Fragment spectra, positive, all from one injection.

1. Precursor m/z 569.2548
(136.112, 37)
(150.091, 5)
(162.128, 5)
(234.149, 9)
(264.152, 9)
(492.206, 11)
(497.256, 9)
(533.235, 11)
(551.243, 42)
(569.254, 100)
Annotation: Best ion formula, uncertain: C36H33N4O3+. (p = 0.56). tR 413 s.
Assigned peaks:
136.112: C9H14N+
150.091: C9H12NO+
162.128: C11H16N+
234.149: C14H20NO2+
264.152: C19H20O+•
492.206: C34H26N3O+ (C2H7NO2 lost)
533.235: C36H29N4O+ (2 H2O lost)
551.243: C36H31N4O2+ (H2O lost)
569.254: C36H33N4O3+ (precursor)

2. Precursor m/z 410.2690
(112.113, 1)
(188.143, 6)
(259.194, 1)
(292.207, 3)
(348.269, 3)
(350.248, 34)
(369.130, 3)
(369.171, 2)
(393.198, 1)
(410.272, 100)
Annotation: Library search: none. Candidate ion formulas, none certain: C26H36NO3+ (score 0.83, explains 71%). If right, neutral C26H35NO3, [M+H]+. Assuming C26H36NO3+: assigned ions: 350.248 C24H32NO+, 348.269 C25H34N+, 292.207 C21H26N+, 188.143 C13H18N+. Neutral losses: C2H4O2 to 350.248. tR 390 s.

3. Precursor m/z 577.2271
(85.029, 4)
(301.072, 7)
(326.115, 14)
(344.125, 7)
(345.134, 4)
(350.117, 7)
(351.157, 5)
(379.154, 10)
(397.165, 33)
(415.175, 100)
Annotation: Best ion formula, uncertain: C29H37O12+. (p = 0.81). tR 634 s.
Assigned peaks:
85.029: C4H5O2+
301.072: C16H13O6+
326.115: C19H18O5+•
351.157: C22H23O4+
379.154: C23H23O5+ (C6H14O7 lost)
397.165: C23H25O6+ (C6H12O6 lost)
415.175: C23H27O7+ (C6H10O5 lost)

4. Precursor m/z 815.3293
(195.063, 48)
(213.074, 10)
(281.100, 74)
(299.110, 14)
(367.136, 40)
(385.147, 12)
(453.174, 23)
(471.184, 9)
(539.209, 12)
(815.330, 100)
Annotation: [M+Na]+ of C36H56O19, probably CC(O)CC(=O)OC(C)CC(=O)OC(C)CC(=O)OC(C)CC(=O)OC(C)CC(=O)OC(C)CC(=O)OC(C)CC(=O)OC(C)CC(=O)OC(C)CC(=O)O. Class: Carboxylic acids and derivatives. (p = 0.78). tR 580 s.
Assigned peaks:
195.063: C8H12NaO4+
213.074: C8H14NaO5+
281.100: C12H18NaO6+
299.110: C12H20NaO7+
367.136: C16H24NaO8+
385.147: C16H26NaO9+
539.209: C24H36NaO12+
815.330: C36H56NaO19+ (precursor)
Candidates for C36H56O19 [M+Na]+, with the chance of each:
CC(O)CC(=O)OC(C)CC(=O)OC(C)CC(=O)OC(C)CC(=O)OC(C)CC(=O)OC(C)CC(=O)OC(C)CC(=O)OC(C)CC(=O)OC(C)CC(=O)O 0.78
none of these 0.22

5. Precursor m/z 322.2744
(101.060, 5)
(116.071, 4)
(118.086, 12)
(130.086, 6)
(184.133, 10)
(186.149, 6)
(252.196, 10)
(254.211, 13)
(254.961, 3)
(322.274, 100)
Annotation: Ion C20H36NO2+, likely [M+H]+ of C20H35NO2; structure open. (p = 0.86). tR 439 s.
Assigned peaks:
101.060: C5H9O2+
116.071: C5H10NO2+
118.086: C5H12NO2+
130.086: C6H12NO2+ (C14H24 lost)
184.133: C10H18NO2+ (C10H18 lost)
186.149: C10H20NO2+ (C10H16 lost)
252.196: C15H26NO2+ (C5H10 lost)
254.211: C15H28NO2+ (C5H8 lost)
322.274: C20H36NO2+ (precursor)

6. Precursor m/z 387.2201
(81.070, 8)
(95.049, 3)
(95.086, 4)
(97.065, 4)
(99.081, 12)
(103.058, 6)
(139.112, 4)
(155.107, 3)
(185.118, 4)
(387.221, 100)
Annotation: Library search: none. Candidate ion formulas, none certain: C20H35O5S+ (score 0.90, explains 96%). Assuming C20H35O5S+: peaks explained: 185.118 C10H17O3+, 155.107 C9H15O2+, 139.112 C9H15O+, 103.058 C5H11S+, 99.081 C6H11O+, 97.065 C6H9O+, 95.086 C7H11+, 95.049 C6H7O+, 81.070 C6H9+. tR 427 s.

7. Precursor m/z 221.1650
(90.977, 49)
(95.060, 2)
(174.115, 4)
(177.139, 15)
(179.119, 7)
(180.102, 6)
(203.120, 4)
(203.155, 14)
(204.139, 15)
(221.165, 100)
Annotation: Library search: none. Formula: undetermined. Neutral losses: NH3 to 204.139, H2O to 203.155, C3H6 to 179.119. tR 213 s.

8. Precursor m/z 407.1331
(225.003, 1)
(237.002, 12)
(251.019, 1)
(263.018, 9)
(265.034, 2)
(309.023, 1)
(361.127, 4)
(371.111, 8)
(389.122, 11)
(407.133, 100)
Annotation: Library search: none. Candidate ion formulas, none certain: C20H23O9+ (score 0.86, explains 84%). If right, neutral C20H22O9, [M+H]+. Assuming C20H23O9+: main product ions: 389.122 C20H21O8+, 371.111 C20H19O7+, 361.127 C19H21O7+, 309.023 C13H9O9+, 265.034 C12H9O7+, 263.018 C12H7O7+, 251.019 C11H7O7+, 225.003 C9H5O7+. Neutral losses: H2O to 389.122, 2 H2O to 371.111, CH2O2 to 361.127. tR 457 s.

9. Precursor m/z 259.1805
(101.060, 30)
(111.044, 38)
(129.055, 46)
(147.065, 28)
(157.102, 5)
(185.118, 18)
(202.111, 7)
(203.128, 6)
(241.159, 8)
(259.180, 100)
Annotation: Composition C16H23N2O+; not identified further. This scan alone may not settle the call. tR 630 s.

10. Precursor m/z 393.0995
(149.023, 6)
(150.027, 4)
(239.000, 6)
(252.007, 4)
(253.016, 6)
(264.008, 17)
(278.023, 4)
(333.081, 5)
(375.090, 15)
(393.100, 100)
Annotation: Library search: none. Formula: undetermined. Neutral losses: H2O to 375.090. tR 409 s.

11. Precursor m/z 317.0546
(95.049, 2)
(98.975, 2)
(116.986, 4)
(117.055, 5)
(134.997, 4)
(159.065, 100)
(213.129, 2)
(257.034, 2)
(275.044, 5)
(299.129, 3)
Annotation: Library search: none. Candidate ion formulas, none certain: C10H13N4O6S+ (score 0.68, explains 70%); C14H15NaO5P+ (score 0.09, explains 70%). If right, neutral C10H12N4O6S, [M+H]+. Assuming C10H13N4O6S+: main product ions: 275.044 C8H11N4O5S+, 159.065 C7H11O4+, 117.055 C5H9O3+. tR 300 s.

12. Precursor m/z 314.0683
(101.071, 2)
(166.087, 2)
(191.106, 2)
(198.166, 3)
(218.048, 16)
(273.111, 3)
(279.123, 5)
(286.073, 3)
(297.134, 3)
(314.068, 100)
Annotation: Ion C12H13N5NaO2S+, likely [M+Na]+ of C12H13N5O2S; structure open. Another ion of the same compound would help confirm this. (p = 0.85). tR 311 s.
Assigned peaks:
101.071: C4H9N2O+
166.087: C9H12NO2+ (C3HN4NaS lost)
191.106: C10H13N3O+•
218.048: C7H9N5NaS+ (C5H4O2 lost)
286.073: C11H13N5NaOS+ (CO lost)
314.068: C12H13N5NaO2S+ (precursor)

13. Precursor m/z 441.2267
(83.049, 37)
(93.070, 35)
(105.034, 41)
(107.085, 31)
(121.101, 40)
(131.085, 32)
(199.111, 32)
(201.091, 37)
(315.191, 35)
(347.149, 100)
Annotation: Best ion formula, uncertain: C26H33O6+. (p = 0.84). tR 627 s.
Assigned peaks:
83.049: C5H7O+
93.070: C7H9+
105.034: C7H5O+
107.085: C8H11+
121.101: C9H13+
131.085: C10H11+
199.111: C14H15O+
201.091: C13H13O2+
347.149: C19H23O6+ (C7H10 lost)

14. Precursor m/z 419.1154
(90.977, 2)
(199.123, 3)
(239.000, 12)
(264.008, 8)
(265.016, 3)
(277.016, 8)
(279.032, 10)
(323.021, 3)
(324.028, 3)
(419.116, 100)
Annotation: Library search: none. Candidate ion formulas, none certain: C24H20ClN2O3+ (score 0.35, explains 96%); C13H27N2O9S2+ (score 0.10, explains 96%). tR 423 s.

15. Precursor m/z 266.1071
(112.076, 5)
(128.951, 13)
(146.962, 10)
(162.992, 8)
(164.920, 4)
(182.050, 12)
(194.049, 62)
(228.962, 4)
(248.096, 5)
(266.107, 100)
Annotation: Best ion formula, uncertain: C11H16N5OS+. The call may need more than this one scan. (p = 0.70). tR 42 s.
Assigned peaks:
112.076: C6H10NO+ (C5H6N4S lost)
182.050: C6H8N5S+ (C5H8O lost)
194.049: C7H8N5S+ (C4H8O lost)
248.096: C11H14N5S+ (H2O lost)
266.107: C11H16N5OS+ (precursor)
Candidates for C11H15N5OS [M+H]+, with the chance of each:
CSc1nc(NCC=C(C)CO)c2[nH]cnc2n1 0.44
none of these 0.56

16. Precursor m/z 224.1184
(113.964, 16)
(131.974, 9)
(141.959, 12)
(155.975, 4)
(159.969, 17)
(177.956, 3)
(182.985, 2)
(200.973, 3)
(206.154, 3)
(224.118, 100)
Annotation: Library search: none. Formula: undetermined. tR 218 s.

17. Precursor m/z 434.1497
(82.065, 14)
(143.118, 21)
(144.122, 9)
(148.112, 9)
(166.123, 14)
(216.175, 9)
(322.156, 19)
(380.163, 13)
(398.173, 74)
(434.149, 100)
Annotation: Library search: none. Formula: undetermined. Neutral losses: HCl to 398.173. Low-mass fragments fit 166.123 C10H16NO+, 148.112 C10H14N+, 143.118 C7H15N2O+, 82.065 C5H8N+. tR 404 s.

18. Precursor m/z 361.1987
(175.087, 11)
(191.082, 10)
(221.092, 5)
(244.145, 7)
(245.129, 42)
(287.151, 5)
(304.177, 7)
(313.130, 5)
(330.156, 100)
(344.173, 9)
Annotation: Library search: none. Formula: undetermined. Neutral losses: CH5N to 330.156. tR 270 s.

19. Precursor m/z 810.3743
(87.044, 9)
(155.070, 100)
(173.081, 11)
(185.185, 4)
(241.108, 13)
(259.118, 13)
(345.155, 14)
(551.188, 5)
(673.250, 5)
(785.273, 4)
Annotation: [M+NH4]+ of C36H56O19, probably CC(O)CC(=O)OC(C)CC(=O)OC(C)CC(=O)OC(C)CC(=O)OC(C)CC(=O)OC(C)CC(=O)OC(C)CC(=O)OC(C)CC(=O)OC(C)CC(=O)O. Class: Carboxylic acids and derivatives. (p = 0.74). tR 580 s.
Assigned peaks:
87.044: C4H7O2+
155.070: C8H11O3+
173.081: C8H13O4+
241.108: C12H17O5+
259.118: C12H19O6+
345.155: C16H25O8+
Candidates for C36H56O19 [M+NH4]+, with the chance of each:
CC(O)CC(=O)OC(C)CC(=O)OC(C)CC(=O)OC(C)CC(=O)OC(C)CC(=O)OC(C)CC(=O)OC(C)CC(=O)OC(C)CC(=O)OC(C)CC(=O)O 0.74
none of these 0.26

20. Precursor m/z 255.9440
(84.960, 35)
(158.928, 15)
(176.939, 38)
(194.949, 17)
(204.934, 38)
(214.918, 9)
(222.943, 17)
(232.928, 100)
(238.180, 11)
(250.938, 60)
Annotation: Reads as inorganic or metal-containing ion. (p = 0.80). tR 164 s.

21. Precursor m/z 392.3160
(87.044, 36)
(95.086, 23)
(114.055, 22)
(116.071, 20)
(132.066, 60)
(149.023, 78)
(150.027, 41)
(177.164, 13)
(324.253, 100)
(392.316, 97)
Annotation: Best ion formula, uncertain: C24H42NO3+. (p = 0.87). tR 567 s.
Assigned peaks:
87.044: C4H7O2+
95.086: C7H11+
114.055: C5H8NO2+
116.071: C5H10NO2+
132.066: C5H10NO3+
149.023: C8H5O3+
177.164: C13H21+
324.253: C19H34NO3+ (C5H8 lost)
392.316: C24H42NO3+ (precursor)

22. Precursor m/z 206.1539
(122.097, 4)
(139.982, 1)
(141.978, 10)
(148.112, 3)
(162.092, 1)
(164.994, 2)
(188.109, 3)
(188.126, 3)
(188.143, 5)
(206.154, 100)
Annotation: Ion C13H20NO+, likely [M+H]+ of C13H19NO; structure open. tR 196 s.

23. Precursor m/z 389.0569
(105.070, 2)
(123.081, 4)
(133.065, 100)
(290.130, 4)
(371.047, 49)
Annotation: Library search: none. Candidate ion formulas, none certain: C11H17O15+ (score 0.51, explains 77%); C12H13N4O11+ (score 0.39, explains 80%). Neutral losses: H2O to 371.047. tR 625 s.

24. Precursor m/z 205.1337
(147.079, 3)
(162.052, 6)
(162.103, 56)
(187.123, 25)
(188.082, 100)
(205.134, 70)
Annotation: Ion C12H17N2O+, likely [M+H]+ of C12H16N2O; structure open. tR 254 s.

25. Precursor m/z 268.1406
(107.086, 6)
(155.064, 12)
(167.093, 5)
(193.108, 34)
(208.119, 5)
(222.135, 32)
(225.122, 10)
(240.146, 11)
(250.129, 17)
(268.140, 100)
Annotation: Ion C11H18N5O3+, likely [M+H]+ of C11H17N5O3; structure open. (p = 0.80). tR 248 s.
Assigned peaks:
107.086: C8H11+ (C3H7N5O3 lost)
167.093: C7H11N4O+ (C4H7NO2 lost)
193.108: C9H13N4O+ (C2H5NO2 lost)
208.119: C9H14N5O+ (C2H4O2 lost)
222.135: C10H16N5O+ (CH2O2 lost)
240.146: C10H18N5O2+ (CO lost)
250.129: C11H16N5O2+ (H2O lost)
268.140: C11H18N5O3+ (precursor)

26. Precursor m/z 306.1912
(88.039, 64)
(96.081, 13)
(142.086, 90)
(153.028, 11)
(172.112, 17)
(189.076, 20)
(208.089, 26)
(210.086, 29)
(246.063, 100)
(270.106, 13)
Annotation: Best ion formula, uncertain: C14H28NO6+. This scan alone may not settle the call. (p = 0.73). tR 407 s.
Assigned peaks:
88.039: C3H6NO2+
96.081: C6H10N+
142.086: C7H12NO2+ (C7H16O4 lost)
172.112: C12H14N+ (C2H14O6 lost)
189.076: C8H13O5+ (C6H15NO lost)

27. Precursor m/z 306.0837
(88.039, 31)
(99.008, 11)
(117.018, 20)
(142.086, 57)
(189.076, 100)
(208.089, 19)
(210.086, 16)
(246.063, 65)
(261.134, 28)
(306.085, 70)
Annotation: Best ion formula, uncertain: C14H20Cl2NO2+. What was isolated is the M+2 isotope of that ion. tR 410 s.

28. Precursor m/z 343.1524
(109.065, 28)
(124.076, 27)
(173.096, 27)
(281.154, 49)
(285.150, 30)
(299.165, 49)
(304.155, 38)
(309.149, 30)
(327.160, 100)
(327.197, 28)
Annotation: Ion C18H24NaO5+, likely [M+Na]+ of C18H24O5; structure open. Another ion of the same compound would help confirm this. (p = 0.76). tR 354 s.
Assigned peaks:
109.065: C7H9O+
173.096: C12H13O+ (C6H11NaO4 lost)
285.150: C18H21O3+ (H3NaO2 lost)

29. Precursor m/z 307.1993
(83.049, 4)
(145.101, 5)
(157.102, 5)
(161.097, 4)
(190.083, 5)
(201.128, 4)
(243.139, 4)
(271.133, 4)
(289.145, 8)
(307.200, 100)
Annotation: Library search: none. Formula: undetermined. Low-mass fragments fit 83.049 C5H7O+. tR 288 s.

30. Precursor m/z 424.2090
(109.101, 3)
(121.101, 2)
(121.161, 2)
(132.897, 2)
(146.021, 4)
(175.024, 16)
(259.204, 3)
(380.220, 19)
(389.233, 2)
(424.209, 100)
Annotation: Best ion formula, uncertain: C23H31NNaO5+. (p = 0.73). tR 592 s.
Assigned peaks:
109.101: C8H13+
121.101: C9H13+
146.021: C6H5NNaO2+
175.024: C7H6NNaO3+•
380.220: C22H31NNaO3+ (CO2 lost)
424.209: C23H31NNaO5+ (precursor)

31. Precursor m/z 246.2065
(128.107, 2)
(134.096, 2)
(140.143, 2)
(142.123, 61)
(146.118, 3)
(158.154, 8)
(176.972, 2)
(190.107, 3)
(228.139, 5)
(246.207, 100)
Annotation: Ion C13H28NO3+, likely [M+H]+ of C13H27NO3; structure open. (p = 0.80). tR 212 s.
Assigned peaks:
142.123: C8H16NO+ (C5H12O2 lost)
146.118: C7H16NO2+ (C6H12O lost)
158.154: C9H20NO+ (C4H8O2 lost)
246.207: C13H28NO3+ (precursor)
Candidates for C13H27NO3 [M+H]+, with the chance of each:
CC(C)(O)CON1C(C)(C)CC(O)CC1(C)C 0.50
none of these 0.50

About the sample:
Source given for the study: environmental samples
Instrument: Q Exactive
This injection: setting: oxycline; material: dissolved organic matter from seawater (PPL extract); extract: solid phase extraction (PPL), methanol; method: C18 reverse phase, Q Exactive, positive ESI
Project: Lab ETNP 2017 and 2018
